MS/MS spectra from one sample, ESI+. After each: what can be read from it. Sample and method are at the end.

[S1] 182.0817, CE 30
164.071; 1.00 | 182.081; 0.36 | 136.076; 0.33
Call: C9H12NO3+; most likely C9H11NO3 as [M+H]+. No structure assigned. (p = 0.82). Retention 2.0 min.
Peak formulas, by exact mass: m/z 136.076 C8H10NO+; m/z 164.071 C9H10NO2+; m/z 182.081 C9H12NO3+ (precursor)

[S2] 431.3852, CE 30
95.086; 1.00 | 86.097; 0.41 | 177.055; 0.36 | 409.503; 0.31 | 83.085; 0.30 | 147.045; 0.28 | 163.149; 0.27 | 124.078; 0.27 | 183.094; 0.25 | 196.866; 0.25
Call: Ion formula probably C24H51N2O4+. A better scan would help confirm this. (p = 0.69). Retention 2.0 min.
Peak formulas, by exact mass: m/z 83.085 C6H11+; m/z 86.097 C5H12N+; m/z 95.086 C7H11+; m/z 163.149 C12H19+

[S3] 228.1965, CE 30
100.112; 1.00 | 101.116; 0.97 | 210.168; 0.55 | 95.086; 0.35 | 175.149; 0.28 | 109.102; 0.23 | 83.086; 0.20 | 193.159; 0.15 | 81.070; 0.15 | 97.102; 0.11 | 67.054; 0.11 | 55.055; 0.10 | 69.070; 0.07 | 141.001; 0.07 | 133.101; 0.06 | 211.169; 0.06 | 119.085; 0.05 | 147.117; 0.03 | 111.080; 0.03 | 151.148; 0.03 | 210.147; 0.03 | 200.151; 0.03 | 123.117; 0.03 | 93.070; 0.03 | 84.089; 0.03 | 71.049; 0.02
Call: [M+H]+ of C13H25NO2; a weak lead is 13-aminotridec-8-enoic acid, NCCCCC=CCCCCCCC(=O)O or something close to it. (p = 0.67) The spectrum may be mixed. Retention 2.0 min.
Structure candidates for C13H25NO2 [M+H]+, most likely first: 13-aminotridec-8-enoic acid, NCCCCC=CCCCCCCC(=O)O: 67%; not listed: 33%
Peak formulas, by exact mass: m/z 55.055 C4H7+; m/z 67.054 C5H7+; m/z 69.070 C5H9+; m/z 81.070 C6H9+; m/z 83.086 C6H11+; m/z 95.086 C7H11+; m/z 97.102 C7H13+; m/z 100.112 C6H14N+; m/z 109.102 C8H13+; m/z 119.085 C9H11+; m/z 133.101 C10H13+; m/z 175.149 C13H19+; m/z 193.159 C13H21O+

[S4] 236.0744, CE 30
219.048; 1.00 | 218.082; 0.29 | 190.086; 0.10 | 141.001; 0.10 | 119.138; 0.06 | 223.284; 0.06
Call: [M+NH4]+ of C12H10O2S, probably Diphenylsulfone, O=S(=O)(c1ccccc1)c1ccccc1. (p = 0.89). Retention 2.0 min.
Structure candidates for C12H10O2S [M+NH4]+, most likely first: Diphenylsulfone, O=S(=O)(c1ccccc1)c1ccccc1: 89%; not listed: 11%
Peak formulas, by exact mass: m/z 141.001 C6H5O2S+; m/z 190.086 C11H12NO2+; m/z 219.048 C12H11O2S+

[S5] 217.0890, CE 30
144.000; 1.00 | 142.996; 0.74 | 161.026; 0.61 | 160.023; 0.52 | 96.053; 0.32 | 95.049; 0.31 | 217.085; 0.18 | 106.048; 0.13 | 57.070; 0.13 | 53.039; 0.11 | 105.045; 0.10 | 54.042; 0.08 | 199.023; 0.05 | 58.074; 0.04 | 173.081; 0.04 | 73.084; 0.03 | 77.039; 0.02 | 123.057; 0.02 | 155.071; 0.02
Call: Likely magnesium adduct ion: MgC4H16N3O4Na+. (p = 0.55). Retention 2.0 min.

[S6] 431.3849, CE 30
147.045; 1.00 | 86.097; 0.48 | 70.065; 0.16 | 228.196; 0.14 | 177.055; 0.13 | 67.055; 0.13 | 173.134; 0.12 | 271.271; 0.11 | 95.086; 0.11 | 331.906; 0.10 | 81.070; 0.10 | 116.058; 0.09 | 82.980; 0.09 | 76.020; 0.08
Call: Ion formula probably C24H51N2O4+. A better scan would help confirm this. Retention 2.0 min.

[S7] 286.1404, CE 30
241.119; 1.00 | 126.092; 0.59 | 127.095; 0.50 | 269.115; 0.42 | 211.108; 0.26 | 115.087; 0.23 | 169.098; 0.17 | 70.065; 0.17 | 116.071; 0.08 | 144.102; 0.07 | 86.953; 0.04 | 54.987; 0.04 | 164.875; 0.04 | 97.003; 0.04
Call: Ion formula probably C12H20N3O5+. (p = 0.80). Retention 2.0 min.
Peak formulas, by exact mass: m/z 70.065 C4H8N+; m/z 115.087 C5H11N2O+; m/z 116.071 C5H10NO2+; m/z 126.092 C7H12NO+; m/z 144.102 C7H14NO2+; m/z 169.098 C8H13N2O2+; m/z 211.108 C10H15N2O3+; m/z 241.119 C11H17N2O4+

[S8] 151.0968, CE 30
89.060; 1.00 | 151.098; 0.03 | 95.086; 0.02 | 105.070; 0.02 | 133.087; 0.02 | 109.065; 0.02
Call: [M+H]+ of C6H14O4, probably Triethylene glycol, OCCOCCOCCO. Class: Organooxygen compounds. (p = 0.77). Retention 2.0 min.
Structure candidates for C6H14O4 [M+H]+, most likely first: Triethylene glycol, OCCOCCOCCO: 77%; not listed: 23%
Peak formulas, by exact mass: m/z 89.060 C4H9O2+; m/z 151.098 C6H15O4+ (precursor)

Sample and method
Species: Homo sapiens
Acquired on: Thermo Q Exactive Plus Orbitrap
Run details: method: HILIC, positive mode; time: time point 14; material: jejunum lumen supernatant; factor: Time point 14
Dataset: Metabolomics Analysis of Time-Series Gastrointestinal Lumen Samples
